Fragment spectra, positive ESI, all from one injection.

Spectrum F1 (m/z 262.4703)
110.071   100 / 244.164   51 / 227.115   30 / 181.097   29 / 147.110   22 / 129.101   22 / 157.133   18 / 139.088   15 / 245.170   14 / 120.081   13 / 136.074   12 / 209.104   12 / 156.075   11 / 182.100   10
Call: No formula scored well. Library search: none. Retention time: 2.9 min.

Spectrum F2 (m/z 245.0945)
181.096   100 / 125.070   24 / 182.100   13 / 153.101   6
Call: [M+H]+ of C10H16N2O3S; a weak lead is Cyclo(L-Pro-OMet), C[S+]([O-])CCC1NC(=O)C2CCCN2C1=O or something close to it. Likely class: Carboxylic acids and derivatives. Retention time: 2.9 min.
Assigned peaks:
  m/z 125.070 C6H9N2O+ loss of C4H8O2S
  m/z 153.101 C8H13N2O+ loss of C2H4O2S
  m/z 181.096 C9H13N2O2+ loss of CH4OS
Chance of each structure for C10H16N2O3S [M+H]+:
  Cyclo(L-Pro-OMet), C[S+]([O-])CCC1NC(=O)C2CCCN2C1=O (0.63)
  none of these (0.37)

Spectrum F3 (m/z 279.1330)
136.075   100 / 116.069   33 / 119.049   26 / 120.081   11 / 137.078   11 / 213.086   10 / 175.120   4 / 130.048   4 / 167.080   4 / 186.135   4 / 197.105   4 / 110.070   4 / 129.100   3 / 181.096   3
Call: Likely tyrosyl-proline, NC(Cc1ccc(O)cc1)C(=O)N1CCCC1C(=O)O or a close isomer (C14H18N2O4, [M+H]+). Likely class: Carboxylic acids and derivatives. This scan alone may not settle the call. Retention time: 2.9 min.
Assigned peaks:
  m/z 119.049 C8H7O+ loss of C6H12N2O3
  m/z 120.081 C8H10N+ loss of C6H9NO4
  m/z 136.075 C8H10NO+ loss of C6H9NO3
  m/z 213.086 C9H13N2O4+ loss of C5H6
Chance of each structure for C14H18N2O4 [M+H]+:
  tyrosyl-proline, NC(Cc1ccc(O)cc1)C(=O)N1CCCC1C(=O)O (0.45)
  none of these (0.55)

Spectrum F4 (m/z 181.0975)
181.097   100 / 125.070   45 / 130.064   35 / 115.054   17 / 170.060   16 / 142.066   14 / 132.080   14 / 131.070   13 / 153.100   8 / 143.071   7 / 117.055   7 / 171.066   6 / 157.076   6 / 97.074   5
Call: Best ion formula, uncertain: C9H13N2O2+. This scan alone may not settle the call. Retention time: 2.9 min.

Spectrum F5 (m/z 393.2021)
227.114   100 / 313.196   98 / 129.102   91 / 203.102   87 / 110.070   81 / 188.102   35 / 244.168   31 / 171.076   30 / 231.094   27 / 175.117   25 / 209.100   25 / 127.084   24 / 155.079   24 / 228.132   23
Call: By mass alone: 171.076 C7H11N2O3+, 129.102 C6H13N2O+, 110.070 C5H8N3+. Often a marker: 110.070 (histidine immonium); isomers are possible. No formula scored well. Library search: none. Retention time: 3.0 min.

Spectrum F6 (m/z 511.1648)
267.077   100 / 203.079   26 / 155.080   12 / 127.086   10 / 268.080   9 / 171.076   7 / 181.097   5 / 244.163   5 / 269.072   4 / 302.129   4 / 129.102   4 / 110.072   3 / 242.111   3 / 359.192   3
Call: Best ion formula, uncertain: C20H32N4NaO6S2+. Likely class: Carboxylic acids and derivatives. Retention time: 3.0 min.
Assigned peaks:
  m/z 127.086 C6H11N2O+
  m/z 155.080 C7H11N2O2+
  m/z 181.097 C9H13N2O2+
  m/z 244.163 C9H23N3NaO3+

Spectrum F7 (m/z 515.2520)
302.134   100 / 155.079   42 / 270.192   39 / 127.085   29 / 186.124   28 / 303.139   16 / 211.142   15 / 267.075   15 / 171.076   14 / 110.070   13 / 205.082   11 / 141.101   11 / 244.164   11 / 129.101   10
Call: By mass alone: 171.076 C7H11N2O3+, 129.101 C6H13N2O+. No formula scored well. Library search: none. Retention time: 3.0 min.

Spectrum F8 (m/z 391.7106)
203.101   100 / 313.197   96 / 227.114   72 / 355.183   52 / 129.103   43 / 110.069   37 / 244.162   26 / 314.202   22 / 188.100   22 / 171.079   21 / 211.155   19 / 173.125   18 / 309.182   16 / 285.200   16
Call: No formula scored well. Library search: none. Retention time: 3.0 min.

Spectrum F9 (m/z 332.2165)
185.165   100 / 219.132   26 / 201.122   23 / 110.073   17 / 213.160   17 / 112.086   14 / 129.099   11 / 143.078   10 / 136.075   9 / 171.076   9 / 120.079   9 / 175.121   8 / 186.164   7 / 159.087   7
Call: Best ion formula, uncertain: C15H30N3O5+. This scan alone may not settle the call. Retention time: 3.0 min.
Assigned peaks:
  m/z 112.086 C5H10N3+
  m/z 136.075 C8H10NO+ loss of C7H20N2O4
  m/z 171.076 C7H11N2O3+ loss of C8H19NO2
  m/z 175.121 C11H15N2+ loss of C4H15NO5
  m/z 185.165 C10H21N2O+ loss of C5H9NO4
  m/z 201.122 C9H17N2O3+ loss of C6H13NO2
Chance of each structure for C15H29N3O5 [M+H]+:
  Leu-Val-Thr, CC(C)CC(N)C(=O)NC(C(=O)NC(C(=O)O)C(C)O)C(C)C (0.11)
  none of these (0.89)

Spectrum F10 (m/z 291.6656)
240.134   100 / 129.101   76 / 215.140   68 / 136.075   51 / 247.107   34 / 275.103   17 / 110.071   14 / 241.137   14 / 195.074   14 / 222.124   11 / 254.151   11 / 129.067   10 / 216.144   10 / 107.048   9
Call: No formula scored well. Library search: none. Retention time: 3.0 min.

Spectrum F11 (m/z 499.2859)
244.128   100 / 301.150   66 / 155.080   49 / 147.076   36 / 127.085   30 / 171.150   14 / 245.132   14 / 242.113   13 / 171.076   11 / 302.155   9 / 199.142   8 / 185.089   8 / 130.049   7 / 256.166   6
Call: Likely formula C22H38N6O7 ([M+H]+, ion C22H39N6O7+). Likely class: Polypeptides. Retention time: 3.0 min.
Assigned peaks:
  m/z 127.085 C6H11N2O+
  m/z 130.049 C5H8NO3+
  m/z 147.076 C5H11N2O3+
  m/z 155.080 C7H11N2O2+
  m/z 171.076 C7H11N2O3+
  m/z 199.142 C10H19N2O2+
  m/z 242.113 C10H16N3O4+
  m/z 244.128 C10H18N3O4+
Chance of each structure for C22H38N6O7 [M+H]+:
  CC(C)C(N)C(=O)NC(C(=O)NCC(=O)N1CCCC1C(=O)NC(CCC(N)=O)C(=O)O)C(C)C (in silico) (0.17)
  none of these (0.83)

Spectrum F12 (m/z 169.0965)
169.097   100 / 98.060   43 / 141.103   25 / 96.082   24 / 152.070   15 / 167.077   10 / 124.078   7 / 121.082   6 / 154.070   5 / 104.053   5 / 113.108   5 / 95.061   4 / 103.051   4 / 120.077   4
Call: Composition C8H13N2O2+; not identified further. This scan alone may not settle the call. Retention time: 3.1 min.

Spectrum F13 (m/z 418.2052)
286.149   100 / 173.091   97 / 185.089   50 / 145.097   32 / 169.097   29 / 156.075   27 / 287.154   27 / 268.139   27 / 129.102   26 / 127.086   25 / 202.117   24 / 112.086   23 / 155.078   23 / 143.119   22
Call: By mass alone: 173.091 C7H13N2O3+, 129.102 C6H13N2O+, 127.086 C6H11N2O+, 112.086 C5H10N3+. No formula scored well. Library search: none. Retention time: 3.1 min.

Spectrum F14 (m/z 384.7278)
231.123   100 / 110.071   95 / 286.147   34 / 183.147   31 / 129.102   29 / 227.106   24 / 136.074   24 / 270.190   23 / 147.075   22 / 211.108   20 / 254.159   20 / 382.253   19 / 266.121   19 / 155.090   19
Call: By mass alone: 147.075 C5H11N2O3+, 129.102 C6H13N2O+. No formula scored well. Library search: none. Retention time: 3.1 min.

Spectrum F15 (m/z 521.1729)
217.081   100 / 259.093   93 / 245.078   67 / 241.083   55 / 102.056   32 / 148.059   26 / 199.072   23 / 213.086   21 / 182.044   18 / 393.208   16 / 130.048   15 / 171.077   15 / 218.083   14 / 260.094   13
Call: Likely formula C19H28N4O13 ([M+H]+, ion C19H29N4O13+). Retention time: 3.1 min.
Assigned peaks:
  m/z 148.059 C5H10NO4+
  m/z 182.044 C8H8NO4+
  m/z 199.072 C11H9N3O+•
  m/z 213.086 C9H13N2O4+
  m/z 217.081 C8H13N2O5+
  m/z 241.083 C13H11N3O2+•
  m/z 245.078 C12H11N3O3+•
  m/z 259.093 C13H13N3O3+•
Chance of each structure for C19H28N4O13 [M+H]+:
  NC(CC(=O)O)C(=O)NC(CCC(=O)O)C(=O)NC(CCC(=O)O)C(=O)NC(CCC(=O)O)C(=O)O (in silico) (0.09)
  NC(CC(=O)O)C(=O)NC(CCC(=O)O)C(=O)NC(CCC(=O)NC(CCC(=O)O)C(=O)O)C(=O)O (in silico) (0.03)
  none of these (0.88)

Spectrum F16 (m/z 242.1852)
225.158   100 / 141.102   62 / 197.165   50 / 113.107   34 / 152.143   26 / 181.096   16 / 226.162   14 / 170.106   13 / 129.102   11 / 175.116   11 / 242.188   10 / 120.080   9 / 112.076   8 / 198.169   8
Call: Mass differences fit NH3 to 225.158. By mass alone: 141.102 C7H13N2O+, 129.102 C6H13N2O+, 120.080 C8H10N+, 113.107 C6H13N2+. No formula scored well. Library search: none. Retention time: 3.2 min.

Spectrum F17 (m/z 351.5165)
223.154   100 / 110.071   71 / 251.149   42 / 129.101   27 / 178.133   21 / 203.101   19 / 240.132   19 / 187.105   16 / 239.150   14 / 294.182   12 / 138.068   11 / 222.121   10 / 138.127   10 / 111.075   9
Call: By mass alone: 138.127 C9H16N+, 110.071 C5H8N3+. Often a marker: 110.071 (histidine immonium); isomers are possible. No formula scored well. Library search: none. Retention time: 3.2 min.

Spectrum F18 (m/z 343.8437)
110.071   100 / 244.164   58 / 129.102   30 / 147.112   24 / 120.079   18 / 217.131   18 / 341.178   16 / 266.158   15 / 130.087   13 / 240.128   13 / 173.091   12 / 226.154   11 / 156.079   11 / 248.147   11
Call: By mass alone: 129.102 C6H13N2O+. No formula scored well. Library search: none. Retention time: 3.2 min.

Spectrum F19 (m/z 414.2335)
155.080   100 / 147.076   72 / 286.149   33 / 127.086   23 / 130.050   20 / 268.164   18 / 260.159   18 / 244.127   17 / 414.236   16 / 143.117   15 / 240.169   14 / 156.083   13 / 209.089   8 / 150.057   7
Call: [M+H]+ of C18H31N5O6; a weak lead is CC(C)CC(NC(=O)CNC(=O)C1CCCN1)C(=O)NC(CCC(N)=O)C(=O)O or something close to it. Likely class: Polypeptides. Retention time: 3.2 min.
Assigned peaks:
  m/z 127.086 C6H11N2O+
  m/z 143.117 C7H15N2O+
  m/z 147.076 C5H11N2O3+
  m/z 155.080 C7H11N2O2+
  m/z 240.169 C12H22N3O2+ loss of C6H10N2O4
  m/z 244.127 C10H18N3O4+ loss of C8H14N2O2
  m/z 260.159 C11H22N3O4+ loss of C7H10N2O2
  m/z 268.164 C13H22N3O3+ loss of C5H10N2O3
  m/z 286.149 C11H20N5O4+ loss of C7H12O2
  m/z 414.236 C18H32N5O6+ precursor
Chance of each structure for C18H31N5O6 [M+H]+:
  CC(C)CC(NC(=O)CNC(=O)C1CCCN1)C(=O)NC(CCC(N)=O)C(=O)O (0.19)
  CCC(C)C(NC(=O)CNC(=O)C1CCCN1)C(=O)NC(CCC(N)=O)C(=O)O (in silico) (0.05)
  none of these (0.76)

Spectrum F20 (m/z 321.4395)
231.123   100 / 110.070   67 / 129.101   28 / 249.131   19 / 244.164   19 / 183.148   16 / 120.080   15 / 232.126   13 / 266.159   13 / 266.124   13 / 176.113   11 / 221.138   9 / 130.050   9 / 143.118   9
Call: By mass alone: 120.080 C8H10N+, 110.070 C5H8N3+. Often a marker: 110.070 (histidine immonium); isomers are possible. No formula scored well. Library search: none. Retention time: 3.3 min.

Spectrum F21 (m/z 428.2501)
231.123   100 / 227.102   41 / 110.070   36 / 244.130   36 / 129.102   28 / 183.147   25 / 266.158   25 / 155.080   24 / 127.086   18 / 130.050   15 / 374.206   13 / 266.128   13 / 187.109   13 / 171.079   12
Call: By mass alone: 130.050 C5H8NO3+, 129.102 C6H13N2O+, 127.086 C6H11N2O+. No formula scored well. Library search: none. Retention time: 3.3 min.

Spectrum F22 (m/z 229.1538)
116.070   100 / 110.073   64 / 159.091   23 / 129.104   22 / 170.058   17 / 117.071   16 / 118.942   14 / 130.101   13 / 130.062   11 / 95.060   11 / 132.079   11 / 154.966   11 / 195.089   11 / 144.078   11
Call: Likely formula C11H20N2O3 ([M+H]+, ion C11H21N2O3+). Likely class: Carboxylic acids and derivatives. Retention time: 3.3 min.
Assigned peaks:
  m/z 95.060 C5H7N2+ loss of C6H14O3
  m/z 116.070 C5H10NO2+ loss of C6H11NO
  m/z 132.079 C9H10N+ loss of C2H11NO3
  m/z 159.091 C10H11N2+ loss of CH10O3

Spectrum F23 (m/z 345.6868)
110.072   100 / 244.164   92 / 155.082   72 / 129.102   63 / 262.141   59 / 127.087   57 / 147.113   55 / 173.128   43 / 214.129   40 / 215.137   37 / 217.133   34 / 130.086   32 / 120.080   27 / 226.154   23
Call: By mass alone: 130.086 C6H12NO2+, 129.102 C6H13N2O+, 120.080 C8H10N+. Often a marker: 120.080 (phenylalanine immonium); isomers are possible. No formula scored well. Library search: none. Retention time: 3.3 min.

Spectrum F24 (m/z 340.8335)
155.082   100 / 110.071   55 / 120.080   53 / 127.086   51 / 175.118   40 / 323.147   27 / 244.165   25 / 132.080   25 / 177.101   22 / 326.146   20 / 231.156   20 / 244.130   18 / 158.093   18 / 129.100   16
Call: By mass alone: 132.080 C9H10N+, 127.086 C6H11N2O+, 120.080 C8H10N+. Often a marker: 120.080 (phenylalanine immonium); isomers are possible. No formula scored well. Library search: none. Retention time: 3.4 min.

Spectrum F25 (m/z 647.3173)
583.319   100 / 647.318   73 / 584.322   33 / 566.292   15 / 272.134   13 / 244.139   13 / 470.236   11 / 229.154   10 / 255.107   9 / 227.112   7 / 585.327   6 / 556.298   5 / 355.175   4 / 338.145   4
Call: Best ion formula, uncertain: C26H47N8O9S+. Retention time: 3.4 min.

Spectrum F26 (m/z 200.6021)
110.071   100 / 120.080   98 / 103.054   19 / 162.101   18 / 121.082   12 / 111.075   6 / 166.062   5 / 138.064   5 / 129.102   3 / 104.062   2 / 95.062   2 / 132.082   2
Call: No formula scored well. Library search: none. Retention time: 3.4 min.

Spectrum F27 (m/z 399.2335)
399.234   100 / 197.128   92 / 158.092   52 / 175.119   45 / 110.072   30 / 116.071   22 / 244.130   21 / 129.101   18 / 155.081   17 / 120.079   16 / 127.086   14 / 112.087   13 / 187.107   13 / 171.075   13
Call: [M+H]+ of C17H30N6O5; a weak lead is Pyroglutamylisoleucylarginine, CCC(C)C(NC(=O)C1CCC(=O)N1)C(=O)NC(CCCN=C(N)N)C(=O)O or something close to it. Retention time: 3.5 min.
Assigned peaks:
  m/z 116.071 C5H10NO2+
  m/z 127.086 C6H11N2O+
  m/z 129.101 C6H13N2O+
  m/z 155.081 C7H11N2O2+
  m/z 158.092 C6H12N3O2+
  m/z 171.075 C7H11N2O3+
  m/z 187.107 C8H15N2O3+
  m/z 197.128 C10H17N2O2+
  m/z 399.234 C17H31N6O5+ precursor

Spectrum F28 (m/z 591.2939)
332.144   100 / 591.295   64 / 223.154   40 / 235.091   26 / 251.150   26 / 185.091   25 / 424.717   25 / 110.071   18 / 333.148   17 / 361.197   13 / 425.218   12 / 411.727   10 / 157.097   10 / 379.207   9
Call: By mass alone: 157.097 C7H13N2O2+, 110.071 C5H8N3+. Often a marker: 110.071 (histidine immonium); isomers are possible. No formula scored well. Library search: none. Retention time: 3.5 min.

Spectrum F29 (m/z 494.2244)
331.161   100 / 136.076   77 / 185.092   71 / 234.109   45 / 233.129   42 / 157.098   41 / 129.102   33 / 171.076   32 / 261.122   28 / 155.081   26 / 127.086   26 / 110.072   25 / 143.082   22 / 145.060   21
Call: [M+H]+ of C22H31N5O8; a weak lead is CC(NC(=O)CNC(=O)C(CO)NC(=O)C1CCCN1C(=O)C(N)Cc1ccc(O)cc1)C(=O)O or something close to it. Retention time: 3.5 min.
Assigned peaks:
  m/z 127.086 C6H11N2O+
  m/z 129.102 C6H13N2O+
  m/z 136.076 C8H10NO+
  m/z 145.060 C5H9N2O3+
  m/z 155.081 C7H11N2O2+
  m/z 171.076 C7H11N2O3+
  m/z 261.122 C14H17N2O3+
Chance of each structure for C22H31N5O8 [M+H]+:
  CC(NC(=O)CNC(=O)C(CO)NC(=O)C1CCCN1C(=O)C(N)Cc1ccc(O)cc1)C(=O)O (0.68)
  none of these (0.32)

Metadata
Species: Cutibacterium acnes
Instrument: maXis
Sample metadata: medium: BHI liquid medium; treatment: monoculture; method: C18 reversed phase, ESI positive, maXis Q-TOF; strain: KPA171202; material: culture supernatant XAD16 extract; setting: anaerobic culture
Title: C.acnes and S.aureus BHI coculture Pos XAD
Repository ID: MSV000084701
